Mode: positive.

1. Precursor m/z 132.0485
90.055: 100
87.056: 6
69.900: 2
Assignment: No formula scored well. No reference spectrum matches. The spectrum may be mixed. tR 12.1 min.

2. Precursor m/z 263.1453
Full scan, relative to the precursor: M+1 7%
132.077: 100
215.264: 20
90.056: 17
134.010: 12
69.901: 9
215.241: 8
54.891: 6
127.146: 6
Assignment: [2M+H]+ of C4H9N3O2, probably Creatine, CN(CC(=O)O)C(=N)N. Likely class: Carboxylic acids and derivatives. This ion alone may not settle the call. tR 12.1 min.
Peak assignments: 90.056 C3H8NO2+; 132.077 C4H10N3O2+

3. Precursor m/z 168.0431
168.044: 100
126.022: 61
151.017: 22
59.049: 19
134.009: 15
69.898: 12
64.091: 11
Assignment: Ion C3H10N3O3S+, likely [M+H]+ of C3H9N3O3S; structure open. tR 12.3 min.
Structure candidates for C3H9N3O3S [M+H]+, most likely first: 2-carbamimidamidoethanesulfonic acid, N=C(N)NCCS(=O)(=O)O, p=0.50; not listed, p=0.50
Peak assignments: 126.022 C2H8NO3S+ (loss of CH2N2); 151.017 C3H7N2O3S+ (loss of NH3); 168.044 C3H10N3O3S+ (precursor)

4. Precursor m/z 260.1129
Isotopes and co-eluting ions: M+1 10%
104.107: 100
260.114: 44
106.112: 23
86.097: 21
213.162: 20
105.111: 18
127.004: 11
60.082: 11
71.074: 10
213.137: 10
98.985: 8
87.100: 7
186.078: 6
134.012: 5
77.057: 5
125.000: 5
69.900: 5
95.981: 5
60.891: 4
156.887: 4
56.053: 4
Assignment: No formula scored well. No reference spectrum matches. tR 12.6 min.

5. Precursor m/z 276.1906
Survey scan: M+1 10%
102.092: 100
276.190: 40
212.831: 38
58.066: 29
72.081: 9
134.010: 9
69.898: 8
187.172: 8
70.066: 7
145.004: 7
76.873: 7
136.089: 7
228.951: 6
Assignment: No formula scored well. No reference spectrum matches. tR 12.7 min.

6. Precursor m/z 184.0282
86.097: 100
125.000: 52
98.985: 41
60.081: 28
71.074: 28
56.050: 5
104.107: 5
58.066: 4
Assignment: No formula scored well. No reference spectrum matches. The spectrum may be mixed. tR 13.7 min.

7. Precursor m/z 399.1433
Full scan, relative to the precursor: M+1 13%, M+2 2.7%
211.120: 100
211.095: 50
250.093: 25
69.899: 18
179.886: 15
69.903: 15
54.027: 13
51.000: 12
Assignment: Tentatively S-adenosyl-L-methionine, C[S+](CCC(N)C(=O)O)CC1OC(n2cnc3c(N)ncnc32)C(O)C1O or a related isomer (C15H23N6O5S, [M]+). tR 14.1 min.
Structure candidates for C15H23N6O5S [M]+, most likely first: S-adenosyl-L-methionine, C[S+](CCC(N)C(=O)O)CC1OC(n2cnc3c(N)ncnc32)C(O)C1O, p=0.46; not listed, p=0.54
Peak assignments: 211.095 C9H13N3O3+•; 211.120 C11H17NO3+•; 250.093 C10H12N5O3+

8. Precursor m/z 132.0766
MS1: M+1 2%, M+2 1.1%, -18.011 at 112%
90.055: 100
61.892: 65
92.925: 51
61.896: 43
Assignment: Best ion formula, uncertain: C4H10N3O2+. Some main peaks are unassigned, so the spectrum may be mixed. tR 15.2 min.

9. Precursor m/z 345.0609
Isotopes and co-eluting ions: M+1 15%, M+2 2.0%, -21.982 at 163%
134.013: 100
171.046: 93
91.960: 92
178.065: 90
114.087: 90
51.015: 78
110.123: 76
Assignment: Best ion formula, uncertain: C11H15NNaO10+. The selected precursor is its M+1 isotope peak. tR 15.6 min.

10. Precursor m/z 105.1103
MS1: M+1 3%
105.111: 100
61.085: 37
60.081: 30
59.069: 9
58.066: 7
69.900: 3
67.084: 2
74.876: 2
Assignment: Ion formula C5H14NO+; adduct and structure open. The selected precursor is its M+1 isotope peak. tR 18.1 min.

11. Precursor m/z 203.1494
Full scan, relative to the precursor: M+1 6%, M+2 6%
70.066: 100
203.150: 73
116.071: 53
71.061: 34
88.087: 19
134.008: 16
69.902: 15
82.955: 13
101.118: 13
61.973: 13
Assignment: Ion C8H19N4O2+, likely [M+H]+ of C8H18N4O2; structure open. Likely class: Carboxylic acids and derivatives. tR 19.5 min.
Structure candidates for C8H18N4O2 [M+H]+, most likely first: Symmetric dimethylarginine, CN=C(NC)NCCCC(N)C(=O)O, p=0.26; C[N+](C)=C(N)NCCCC(N)C(=O)[O-], p=0.06; not listed, p=0.68
Peak assignments: 70.066 C4H8N+; 71.061 C3H7N2+; 88.087 C3H10N3+; 116.071 C5H10NO2+ (loss of C3H9N3); 203.150 C8H19N4O2+ (precursor)

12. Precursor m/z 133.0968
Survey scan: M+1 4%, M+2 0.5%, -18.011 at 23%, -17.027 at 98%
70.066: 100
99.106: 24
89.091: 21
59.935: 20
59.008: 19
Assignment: Ion C5H13N2O2+, likely [M+H]+ of C5H12N2O2; structure open. Likely class: Carboxylic acids and derivatives. tR 20.3 min.
Structure candidates for C5H12N2O2 [M+H]+, most likely first: Ornithine, NCCCC(N)C(=O)O, p=0.32; not listed, p=0.68
Peak assignments: 70.066 C4H8N+ (loss of CH5NO2)

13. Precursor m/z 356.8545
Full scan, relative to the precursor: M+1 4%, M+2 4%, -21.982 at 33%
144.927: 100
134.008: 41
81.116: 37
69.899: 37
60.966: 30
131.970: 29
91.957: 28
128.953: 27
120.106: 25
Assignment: Reads as inorganic or metal-containing ion. tR 22.1 min.

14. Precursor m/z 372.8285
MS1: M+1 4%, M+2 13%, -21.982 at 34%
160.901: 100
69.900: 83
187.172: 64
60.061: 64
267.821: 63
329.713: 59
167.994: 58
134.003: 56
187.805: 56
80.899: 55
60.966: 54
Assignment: Reads as inorganic or metal-containing ion. tR 22.1 min.

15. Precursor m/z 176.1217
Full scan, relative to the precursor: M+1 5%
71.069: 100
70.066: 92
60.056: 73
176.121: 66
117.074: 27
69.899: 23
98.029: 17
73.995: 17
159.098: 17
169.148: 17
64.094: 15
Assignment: Ion formula C6H15N4O2+; adduct and structure open. The selected precursor is its M+1 isotope peak. tR 22.6 min.

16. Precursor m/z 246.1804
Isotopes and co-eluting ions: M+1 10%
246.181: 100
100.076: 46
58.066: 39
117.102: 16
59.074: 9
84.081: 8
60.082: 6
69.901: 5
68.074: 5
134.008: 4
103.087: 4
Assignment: Tentatively C[N+](C)(C)CC(=O)NCCCCC(N)C(=O)O (C11H24N3O3, [M]+). Likely class: Carboxylic acids and derivatives. tR 23.3 min.
Structure candidates for C11H24N3O3 [M]+, most likely first: C[N+](C)(C)CC(=O)NCCCCC(N)C(=O)O, p=0.60; C[N+](C)(C)CC(=O)NC(CCCCN)C(=O)O (in silico), p=0.05; not listed, p=0.35
Peak assignments: 58.066 C3H8N+; 60.082 C3H10N+; 84.081 C5H10N+; 100.076 C5H10NO+; 103.087 C4H11N2O+; 117.102 C5H13N2O+; 246.181 C11H24N3O3+ (precursor)

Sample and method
Sample origin: Mus musculus
Instrument: Thermo Q Exactive Orbitrap
Study design: Mouse pups with oxygen-induced retinopathy were given L-serine or vehicle by intraperitoneal injection from postnatal day 12 to 16. Retinas were collected at postnatal day 17 for metabolomics to test how serine supplementation changes retinal metabolism.
Preparation in this study: Retinas extracted in 80% methanol with isotope-labelled amino acid standards, bead homogenized, dried, reconstituted in water. Z-HILIC/pHILIC column, pH 9 gradient, Q Exactive Orbitrap with polarity switching.
Sample metadata: health: oxygen-induced retinopathy; time: postnatal day 17; material: retina; treatment: vehicle (PBS); strain: C57BL/6J
Dataset: Exogenous L-serine supply protects against retinopathy of prematurity in a murine model
Repository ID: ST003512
